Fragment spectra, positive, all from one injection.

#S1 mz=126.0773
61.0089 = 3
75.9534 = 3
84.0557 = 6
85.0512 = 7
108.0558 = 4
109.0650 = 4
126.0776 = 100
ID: Composition C4H8N5+; not identified further. RT 10.7 min.

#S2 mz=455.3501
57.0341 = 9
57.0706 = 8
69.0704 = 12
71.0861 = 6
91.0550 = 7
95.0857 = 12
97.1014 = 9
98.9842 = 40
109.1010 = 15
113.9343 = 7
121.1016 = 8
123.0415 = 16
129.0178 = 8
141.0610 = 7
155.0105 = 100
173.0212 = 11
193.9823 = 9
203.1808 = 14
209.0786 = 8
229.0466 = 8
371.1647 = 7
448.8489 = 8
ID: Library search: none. No formula scored well. By mass alone: 121.1016 C9H13+, 109.1010 C8H13+, 97.1014 C7H13+, 95.0857 C7H11+, 69.0704 C5H9+. RT 6.3 min.

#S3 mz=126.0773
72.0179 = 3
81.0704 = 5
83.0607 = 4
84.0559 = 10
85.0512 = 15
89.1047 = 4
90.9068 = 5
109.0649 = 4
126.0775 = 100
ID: Composition C4H8N5+; not identified further. RT 11.3 min.

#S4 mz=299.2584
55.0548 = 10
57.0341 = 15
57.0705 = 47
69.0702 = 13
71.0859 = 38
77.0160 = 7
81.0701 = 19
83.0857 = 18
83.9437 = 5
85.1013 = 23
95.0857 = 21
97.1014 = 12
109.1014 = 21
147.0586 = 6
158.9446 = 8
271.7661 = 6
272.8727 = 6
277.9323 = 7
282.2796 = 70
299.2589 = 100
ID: Composition C18H35O3+; not identified further. RT 6.2 min.
Annotated peaks: m/z 55.0548 C4H7+; m/z 57.0341 C3H5O+; m/z 57.0705 C4H9+; m/z 69.0702 C5H9+; m/z 71.0859 C5H11+; m/z 81.0701 C6H9+; m/z 83.0857 C6H11+; m/z 85.1013 C6H13+; m/z 95.0857 C7H11+; m/z 97.1014 C7H13+; m/z 109.1014 C8H13+; m/z 299.2589 C18H35O3+ (precursor)

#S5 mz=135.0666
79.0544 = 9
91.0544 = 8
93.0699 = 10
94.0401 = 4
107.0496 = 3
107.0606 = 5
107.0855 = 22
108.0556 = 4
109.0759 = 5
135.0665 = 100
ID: Best ion formula, uncertain: C6H7N4+. RT 8.5 min.

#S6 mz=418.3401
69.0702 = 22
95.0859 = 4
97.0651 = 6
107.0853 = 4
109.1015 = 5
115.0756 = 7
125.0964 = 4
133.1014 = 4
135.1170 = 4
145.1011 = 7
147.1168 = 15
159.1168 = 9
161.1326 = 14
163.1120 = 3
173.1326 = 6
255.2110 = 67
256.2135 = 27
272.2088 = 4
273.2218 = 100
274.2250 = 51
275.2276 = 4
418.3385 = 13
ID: Tentatively Tigogenin, CC1CCC2(OC1)OC1CC3C4CCC5CC(O)CCC5(C)C4CCC3(C)C1C2C (C27H44O3, [M+H]+). Class: Prenol lipids. The selected precursor is its M+1 isotope peak. RT 8.5 min.

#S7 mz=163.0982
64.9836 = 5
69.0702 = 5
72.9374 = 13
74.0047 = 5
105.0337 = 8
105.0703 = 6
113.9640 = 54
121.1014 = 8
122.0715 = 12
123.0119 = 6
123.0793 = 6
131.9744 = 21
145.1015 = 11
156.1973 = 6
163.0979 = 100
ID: Composition C8H11N4+; not identified further. A better scan would help confirm this. RT 9.2 min.

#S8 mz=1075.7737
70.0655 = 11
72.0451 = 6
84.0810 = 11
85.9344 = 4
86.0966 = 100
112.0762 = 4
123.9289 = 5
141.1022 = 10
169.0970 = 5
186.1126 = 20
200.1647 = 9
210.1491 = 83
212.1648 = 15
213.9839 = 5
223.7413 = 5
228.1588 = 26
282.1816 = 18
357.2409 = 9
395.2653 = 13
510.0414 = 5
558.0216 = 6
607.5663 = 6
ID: Likely formula C57H102N8O11 ([M+H]+, ion C57H103N8O11+). Class: Peptidomimetics. RT 8.8 min.
Annotated peaks: m/z 70.0655 C4H8N+; m/z 72.0451 C3H6NO+; m/z 84.0810 C5H10N+; m/z 86.0966 C5H12N+; m/z 112.0762 C6H10NO+; m/z 141.1022 C7H13N2O+; m/z 169.0970 C8H13N2O2+; m/z 186.1126 C9H16NO3+; m/z 200.1647 C11H22NO2+; m/z 210.1491 C12H20NO2+; m/z 212.1648 C12H22NO2+; m/z 228.1588 C12H22NO3+; m/z 282.1816 C14H24N3O3+; m/z 357.2409 C19H29N6O+
Ranked candidates for C57H102N8O11 [M+H]+: CCC(C)CC(C)CC(C)CC1NC(=O)C(C(C)C)N(C)C(=O)C(C(C)CC)OC(=O)C(C(C)(C)O)N(C)C(=O)C(CC(C)C)NC(=O)C(C(C)C)N(C)C(=O)C(C(C)CC)NC(=O)C2CCCN2C(=O)CN(C)C1=O 0.48; not listed 0.52

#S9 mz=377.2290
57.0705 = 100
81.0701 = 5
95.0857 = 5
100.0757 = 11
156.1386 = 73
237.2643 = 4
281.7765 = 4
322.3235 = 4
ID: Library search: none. No formula scored well. By mass alone: 156.1386 C9H18NO+, 100.0757 C5H10NO+, 95.0857 C7H11+. RT 8.0 min.

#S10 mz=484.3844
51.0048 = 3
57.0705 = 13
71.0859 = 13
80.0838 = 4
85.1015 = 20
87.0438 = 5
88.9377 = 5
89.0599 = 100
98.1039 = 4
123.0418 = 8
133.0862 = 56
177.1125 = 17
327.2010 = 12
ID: [M+NH4]+ of C24H50O8; a weak lead is CCCCCCCCCCOCCOCCOCCOCCOCCOCCOCCO or something close to it. RT 6.2 min.
Annotated peaks: m/z 57.0705 C4H9+; m/z 71.0859 C5H11+; m/z 85.1015 C6H13+; m/z 87.0438 C4H7O2+; m/z 89.0599 C4H9O2+; m/z 133.0862 C6H13O3+; m/z 177.1125 C8H17O4+; m/z 327.2010 C14H31O8+
Ranked candidates for C24H50O8 [M+NH4]+: CCCCCCCCCCOCCOCCOCCOCCOCCOCCOCCO 0.65; not listed 0.35

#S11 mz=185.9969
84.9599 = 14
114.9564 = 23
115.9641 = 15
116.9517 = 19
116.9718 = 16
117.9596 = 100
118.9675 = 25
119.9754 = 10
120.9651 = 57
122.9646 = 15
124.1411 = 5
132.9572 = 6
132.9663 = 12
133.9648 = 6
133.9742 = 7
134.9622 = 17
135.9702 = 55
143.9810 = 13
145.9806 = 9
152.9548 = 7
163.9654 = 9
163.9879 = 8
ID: Reads as inorganic or metal-containing ion. RT 12.0 min.

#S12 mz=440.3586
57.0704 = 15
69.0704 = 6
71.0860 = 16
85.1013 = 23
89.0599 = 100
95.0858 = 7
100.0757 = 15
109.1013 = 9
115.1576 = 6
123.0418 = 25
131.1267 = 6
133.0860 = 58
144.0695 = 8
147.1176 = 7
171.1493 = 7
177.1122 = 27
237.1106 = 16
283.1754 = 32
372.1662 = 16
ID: Likely formula C22H46O7 ([M+NH4]+, ion C22H50NO7+). RT 6.2 min.
Annotated peaks: m/z 57.0704 C4H9+; m/z 69.0704 C5H9+; m/z 71.0860 C5H11+; m/z 85.1013 C6H13+; m/z 89.0599 C4H9O2+; m/z 95.0858 C7H11+; m/z 109.1013 C8H13+; m/z 133.0860 C6H13O3+; m/z 147.1176 C11H15+; m/z 177.1122 C8H17O4+; m/z 283.1754 C12H27O7+
Ranked candidates for C22H46O7 [M+NH4]+: CCCCCCCCCCOCCOCCOCCOCCOCCOCCO 0.39; CCCCCCCC(C)COCCOCCOCCOCCOCCOCCO 0.05; not listed 0.56

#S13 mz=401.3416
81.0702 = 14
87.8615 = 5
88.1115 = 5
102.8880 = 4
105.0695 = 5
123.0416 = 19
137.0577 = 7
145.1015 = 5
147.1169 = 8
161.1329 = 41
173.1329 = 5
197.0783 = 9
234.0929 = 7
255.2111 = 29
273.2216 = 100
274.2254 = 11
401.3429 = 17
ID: Likely formula C27H44O2 ([M+H]+, ion C27H45O2+). RT 7.3 min.
Annotated peaks: m/z 81.0702 C6H9+; m/z 105.0695 C8H9+; m/z 145.1015 C11H13+; m/z 147.1169 C11H15+; m/z 161.1329 C12H17+; m/z 173.1329 C13H17+; m/z 255.2111 C19H27+; m/z 273.2216 C19H29O+; m/z 401.3429 C27H45O2+ (precursor)
Ranked candidates for C27H44O2 [M+H]+: C=C(C)CCC1OC2CC3C4CCC5CC(O)CCC5(C)C4CCC3(C)C2C1C 0.16; CC(CO)CCC1OC2CC3C4CC=C5CCCCC5(C)C4CCC3(C)C2C1C 0.08; not listed 0.76

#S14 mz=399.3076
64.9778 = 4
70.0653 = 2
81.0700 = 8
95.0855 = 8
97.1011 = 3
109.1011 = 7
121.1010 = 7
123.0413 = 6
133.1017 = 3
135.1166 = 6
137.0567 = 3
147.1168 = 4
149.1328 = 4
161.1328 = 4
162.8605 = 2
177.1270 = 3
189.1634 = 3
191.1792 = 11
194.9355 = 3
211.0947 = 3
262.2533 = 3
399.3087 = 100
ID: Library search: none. No formula scored well. By mass alone: 161.1328 C12H17+, 149.1328 C11H17+, 147.1168 C11H15+, 135.1166 C10H15+, 133.1017 C10H13+, 121.1010 C9H13+, 109.1011 C8H13+, 97.1011 C7H13+, 95.0855 C7H11+, 81.0700 C6H9+, 70.0653 C4H8N+. Possible markers: 70.0653 (proline immonium). RT 7.2 min.

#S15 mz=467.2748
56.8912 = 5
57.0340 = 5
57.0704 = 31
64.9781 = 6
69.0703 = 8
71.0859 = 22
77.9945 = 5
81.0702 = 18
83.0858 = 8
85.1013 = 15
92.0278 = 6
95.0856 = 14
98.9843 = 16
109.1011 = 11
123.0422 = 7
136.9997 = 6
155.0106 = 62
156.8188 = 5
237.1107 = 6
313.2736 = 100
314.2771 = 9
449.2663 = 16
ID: Best ion formula, uncertain: C22H44O8P+. RT 6.5 min.
Annotated peaks: m/z 57.0340 C3H5O+; m/z 57.0704 C4H9+; m/z 69.0703 C5H9+; m/z 71.0859 C5H11+; m/z 81.0702 C6H9+; m/z 83.0858 C6H11+; m/z 85.1013 C6H13+; m/z 95.0856 C7H11+; m/z 98.9843 H4O4P+; m/z 109.1011 C8H13+; m/z 136.9997 C3H6O4P+; m/z 155.0106 C3H8O5P+; m/z 313.2736 C19H37O3+; m/z 449.2663 C22H42O7P+ loss of H2O

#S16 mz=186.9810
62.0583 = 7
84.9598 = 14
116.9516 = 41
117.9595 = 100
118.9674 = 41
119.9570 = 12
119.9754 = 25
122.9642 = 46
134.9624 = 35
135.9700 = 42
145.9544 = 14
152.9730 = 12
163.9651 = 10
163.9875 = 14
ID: Reads as inorganic or metal-containing ion. RT 12.0 min.

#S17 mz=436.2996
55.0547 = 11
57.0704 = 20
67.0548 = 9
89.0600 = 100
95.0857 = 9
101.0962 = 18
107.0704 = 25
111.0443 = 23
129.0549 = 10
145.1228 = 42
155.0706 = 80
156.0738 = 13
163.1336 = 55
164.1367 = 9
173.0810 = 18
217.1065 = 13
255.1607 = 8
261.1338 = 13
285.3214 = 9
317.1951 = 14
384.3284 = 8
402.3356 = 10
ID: [M+H]+ of C22H42O8; a weak lead is Bis[2-(2-butoxyethoxy)ethyl] hexandioate, CCCCOCCOCCOC(=O)CCCCC(=O)OCCOCCOCCCC or something close to it. The selected precursor is its M+1 isotope peak. RT 6.3 min.

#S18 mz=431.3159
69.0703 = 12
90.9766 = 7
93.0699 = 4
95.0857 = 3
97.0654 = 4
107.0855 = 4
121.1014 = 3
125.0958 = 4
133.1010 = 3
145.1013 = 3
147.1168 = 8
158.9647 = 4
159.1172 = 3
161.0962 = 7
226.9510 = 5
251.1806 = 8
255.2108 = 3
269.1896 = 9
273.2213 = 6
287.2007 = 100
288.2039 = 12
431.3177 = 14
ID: [M+H]+ of C27H42O4; probably Ruscogenin, CC1CCC2(OC1)OC1CC3C4CC=C5CC(O)CC(O)C5(C)C4CCC3(C)C1C2C or a near isomer. RT 6.7 min.
Annotated peaks: m/z 69.0703 C5H9+; m/z 93.0699 C7H9+; m/z 125.0958 C8H13O+; m/z 147.1168 C11H15+; m/z 161.0962 C11H13O+; m/z 269.1896 C19H25O+; m/z 273.2213 C19H29O+; m/z 287.2007 C19H27O2+; m/z 431.3177 C27H43O4+ (precursor)
Ranked candidates for C27H42O4 [M+H]+: Ruscogenin, CC1CCC2(OC1)OC1CC3C4CC=C5CC(O)CC(O)C5(C)C4CCC3(C)C1C2C 0.17; Yuccagenin, CC1CCC2(OC1)OC1CC3C4CC=C5CC(O)C(O)CC5(C)C4CCC3(C)C1C2C 0.15; not listed 0.68

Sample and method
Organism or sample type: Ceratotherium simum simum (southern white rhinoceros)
Instrument: Q Exactive
Preparation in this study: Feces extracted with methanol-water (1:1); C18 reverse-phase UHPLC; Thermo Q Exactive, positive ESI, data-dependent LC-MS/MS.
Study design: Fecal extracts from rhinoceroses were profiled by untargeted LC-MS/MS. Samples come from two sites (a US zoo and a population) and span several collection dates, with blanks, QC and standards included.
Sex: male
Extract: methanol-water (1:1)
Method: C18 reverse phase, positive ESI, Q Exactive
Material: feces
Health: healthy
Dataset: SD Zoo - Rhino fecal samples 2019
Accession: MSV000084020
